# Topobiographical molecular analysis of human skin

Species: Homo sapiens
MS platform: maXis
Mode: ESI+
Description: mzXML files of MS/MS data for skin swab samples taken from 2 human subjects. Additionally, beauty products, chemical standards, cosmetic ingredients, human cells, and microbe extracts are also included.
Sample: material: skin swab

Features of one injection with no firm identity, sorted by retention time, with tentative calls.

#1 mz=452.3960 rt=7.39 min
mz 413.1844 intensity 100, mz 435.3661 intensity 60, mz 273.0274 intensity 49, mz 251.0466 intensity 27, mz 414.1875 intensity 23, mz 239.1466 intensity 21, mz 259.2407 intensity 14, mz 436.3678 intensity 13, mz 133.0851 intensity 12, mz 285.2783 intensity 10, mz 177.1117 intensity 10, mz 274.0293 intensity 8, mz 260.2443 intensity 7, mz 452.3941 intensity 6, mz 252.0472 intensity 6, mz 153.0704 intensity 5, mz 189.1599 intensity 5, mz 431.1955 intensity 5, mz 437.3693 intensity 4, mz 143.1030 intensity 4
Composition C24H54NO6+; not identified further. This scan alone may not settle the call. Much of the strong signal is not assigned to this ion.

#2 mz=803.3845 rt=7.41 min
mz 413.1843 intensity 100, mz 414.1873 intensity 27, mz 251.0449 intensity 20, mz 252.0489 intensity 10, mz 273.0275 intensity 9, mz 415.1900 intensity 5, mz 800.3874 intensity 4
Tentative composition C44H62NaO8P2+. (p = 0.65)

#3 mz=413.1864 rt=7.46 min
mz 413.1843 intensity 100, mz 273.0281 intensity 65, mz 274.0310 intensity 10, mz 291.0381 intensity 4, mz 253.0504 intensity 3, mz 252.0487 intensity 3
[M+Na]+ of C22H31O4P; best candidate, uncertain: Isodecyl diphenyl phosphate, CC(C)CCCCCCCOP(=O)(Oc1ccccc1)Oc1ccccc1. Class: Organic phosphoric acids and derivatives. (p = 0.57).
Ranked candidates for C22H31O4P [M+Na]+: Isodecyl diphenyl phosphate, CC(C)CCCCCCCOP(=O)(Oc1ccccc1)Oc1ccccc1: 57% | decyl diphenyl phosphate, CCCCCCCCCCOP(=O)(Oc1ccccc1)Oc1ccccc1: 10% | 3,7-dimethyloctyl diphenyl phosphate, CC(C)CCCC(C)CCOP(=O)(Oc1ccccc1)Oc1ccccc1: 3% | something else: 30%
Peak formulas, by exact mass: m/z 273.0281 C12H11NaO4P+ loss of C10H20 | m/z 413.1843 C22H31NaO4P+ (precursor)

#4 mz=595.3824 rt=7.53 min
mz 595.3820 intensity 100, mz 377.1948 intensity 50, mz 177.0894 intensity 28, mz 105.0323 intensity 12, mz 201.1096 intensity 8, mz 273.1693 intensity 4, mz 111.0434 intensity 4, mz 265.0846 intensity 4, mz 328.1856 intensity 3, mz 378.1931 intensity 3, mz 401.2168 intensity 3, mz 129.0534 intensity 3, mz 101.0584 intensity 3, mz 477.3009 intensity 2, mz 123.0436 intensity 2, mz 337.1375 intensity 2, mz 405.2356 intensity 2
Likely formula C31H56O9 ([M+Na]+, ion C31H56NaO9+). This ion alone may not settle the call. (p = 0.76).
Peak formulas, by exact mass: m/z 101.0584 C5H9O2+ | m/z 111.0434 C6H7O2+ | m/z 123.0436 C7H7O2+ | m/z 273.1693 C14H25O5+ | m/z 377.1948 C19H30NaO6+ | m/z 595.3820 C31H56NaO9+ (precursor)

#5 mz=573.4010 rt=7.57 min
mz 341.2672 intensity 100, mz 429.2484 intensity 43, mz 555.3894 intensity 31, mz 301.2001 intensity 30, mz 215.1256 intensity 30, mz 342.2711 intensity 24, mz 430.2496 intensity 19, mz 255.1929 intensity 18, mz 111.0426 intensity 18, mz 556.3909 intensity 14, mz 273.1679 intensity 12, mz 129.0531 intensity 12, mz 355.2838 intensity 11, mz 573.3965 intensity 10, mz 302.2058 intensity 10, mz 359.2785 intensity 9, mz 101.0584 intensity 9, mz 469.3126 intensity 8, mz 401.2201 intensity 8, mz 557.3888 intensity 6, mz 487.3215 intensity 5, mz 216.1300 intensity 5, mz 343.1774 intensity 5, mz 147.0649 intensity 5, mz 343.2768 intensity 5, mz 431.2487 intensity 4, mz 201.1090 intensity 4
Likely formula C31H56O9 ([M+H]+, ion C31H57O9+). (p = 0.78).
Peak formulas, by exact mass: m/z 101.0584 C5H9O2+ | m/z 111.0426 C6H7O2+ | m/z 129.0531 C6H9O3+ | m/z 147.0649 C6H11O4+ | m/z 201.1090 C10H17O4+ | m/z 215.1256 C11H19O4+ | m/z 255.1929 C15H27O3+ | m/z 273.1679 C14H25O5+ | m/z 301.2001 C16H29O5+ | m/z 341.2672 C20H37O4+ | m/z 355.2838 C21H39O4+ | m/z 359.2785 C20H39O5+ | m/z 429.2484 C22H37O8+ loss of C9H20O | m/z 469.3126 C26H45O7+ loss of C5H12O2 | m/z 487.3215 C26H47O8+ loss of C5H10O | m/z 555.3894 C31H55O8+ loss of H2O | m/z 573.3965 C31H57O9+ (precursor)

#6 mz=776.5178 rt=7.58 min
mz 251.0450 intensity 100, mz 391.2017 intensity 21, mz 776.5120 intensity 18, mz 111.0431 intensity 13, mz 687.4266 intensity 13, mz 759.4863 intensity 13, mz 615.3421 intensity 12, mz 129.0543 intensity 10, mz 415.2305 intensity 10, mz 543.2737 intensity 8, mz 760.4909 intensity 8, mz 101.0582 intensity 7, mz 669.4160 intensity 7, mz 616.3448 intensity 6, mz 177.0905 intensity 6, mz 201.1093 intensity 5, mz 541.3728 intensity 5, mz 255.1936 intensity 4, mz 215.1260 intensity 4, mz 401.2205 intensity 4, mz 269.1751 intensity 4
Tentative composition C40H74NO13+. This scan alone may not settle the call. (p = 0.60).
Peak formulas, by exact mass: m/z 101.0582 C5H9O2+ | m/z 111.0431 C6H7O2+ | m/z 129.0543 C6H9O3+ | m/z 177.0905 C11H13O2+ | m/z 201.1093 C10H17O4+ | m/z 215.1260 C11H19O4+ | m/z 255.1936 C15H27O3+ | m/z 269.1751 C15H25O4+ | m/z 391.2017 C29H27O+ | m/z 401.2205 C31H29+ | m/z 415.2305 C21H35O8+ | m/z 541.3728 C30H53O8+ | m/z 687.4266 C36H63O12+ loss of C4H11NO | m/z 759.4863 C40H71O13+ loss of NH3 | m/z 776.5120 C40H74NO13+ (precursor)

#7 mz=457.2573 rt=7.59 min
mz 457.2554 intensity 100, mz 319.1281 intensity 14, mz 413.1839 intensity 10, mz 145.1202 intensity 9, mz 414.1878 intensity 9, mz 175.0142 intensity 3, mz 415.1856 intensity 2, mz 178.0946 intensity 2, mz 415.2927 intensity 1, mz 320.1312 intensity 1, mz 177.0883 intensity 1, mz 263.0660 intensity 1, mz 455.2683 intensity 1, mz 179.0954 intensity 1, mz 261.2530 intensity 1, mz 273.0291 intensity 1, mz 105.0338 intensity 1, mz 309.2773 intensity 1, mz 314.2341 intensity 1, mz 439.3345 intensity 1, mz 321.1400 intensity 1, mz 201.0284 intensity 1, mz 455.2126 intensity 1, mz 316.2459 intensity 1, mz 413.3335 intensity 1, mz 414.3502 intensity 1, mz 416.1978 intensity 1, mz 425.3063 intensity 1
Composition C25H38NaO6+; not identified further. This ion alone may not settle the call.

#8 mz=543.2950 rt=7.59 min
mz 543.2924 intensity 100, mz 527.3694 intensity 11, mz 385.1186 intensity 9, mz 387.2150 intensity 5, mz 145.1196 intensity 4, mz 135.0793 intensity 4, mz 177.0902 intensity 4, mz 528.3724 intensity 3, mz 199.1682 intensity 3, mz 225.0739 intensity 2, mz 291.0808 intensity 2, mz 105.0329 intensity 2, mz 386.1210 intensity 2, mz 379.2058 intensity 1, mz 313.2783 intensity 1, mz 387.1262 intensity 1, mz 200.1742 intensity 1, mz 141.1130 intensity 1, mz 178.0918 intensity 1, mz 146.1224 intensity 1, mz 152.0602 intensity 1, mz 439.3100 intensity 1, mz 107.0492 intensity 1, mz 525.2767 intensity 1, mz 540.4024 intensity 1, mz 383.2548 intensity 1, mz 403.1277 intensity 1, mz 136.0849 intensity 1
Tentative composition C29H44NaO8+. This ion alone may not settle the call.
